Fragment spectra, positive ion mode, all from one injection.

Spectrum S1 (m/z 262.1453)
78.9045|1
112.0758|1 (C6H10NO+ loss of C9H10O2)
120.1086|1
140.0183|1
146.0952|1
152.0710|1 (C8H10NO2+ loss of C7H10O)
171.8667|1
182.0816|1 (C9H12NO3+ loss of C6H8)
200.1436|1 (C14H18N+ loss of CH2O3)
202.1231|1 (C13H16NO+ loss of C2H4O2)
208.2167|1
216.1030|1 (C13H14NO2+ loss of C2H6O)
216.1387|1 (C14H18NO+ loss of CH2O2)
230.0438|1
244.1338|3 (C15H18NO2+ loss of H2O)
262.1441|100 (precursor)
Which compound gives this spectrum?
Tentative composition C15H20NO3+. This scan alone may not settle the call. Estimated probability 0.88. RT 89 s.

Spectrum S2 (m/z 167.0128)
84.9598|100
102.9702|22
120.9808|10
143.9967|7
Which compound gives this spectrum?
Reads as inorganic or metal-containing ion. Estimated probability 0.80. RT 89 s.

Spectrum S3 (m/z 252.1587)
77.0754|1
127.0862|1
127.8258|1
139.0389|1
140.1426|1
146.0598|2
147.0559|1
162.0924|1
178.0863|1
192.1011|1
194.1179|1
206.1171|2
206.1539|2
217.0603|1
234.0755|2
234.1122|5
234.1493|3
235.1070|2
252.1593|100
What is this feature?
Tentative composition C14H22NO3+. RT 90 s.

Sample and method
Source given for the study: environmental samples
Acquired on: Q Exactive
Study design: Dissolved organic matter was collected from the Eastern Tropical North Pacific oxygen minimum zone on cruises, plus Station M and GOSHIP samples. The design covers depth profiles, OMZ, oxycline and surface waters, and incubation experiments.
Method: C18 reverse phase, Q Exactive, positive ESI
Extract: solid phase extraction (PPL), methanol
Material: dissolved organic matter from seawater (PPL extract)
Project: Lab ETNP 2017 and 2018
Repository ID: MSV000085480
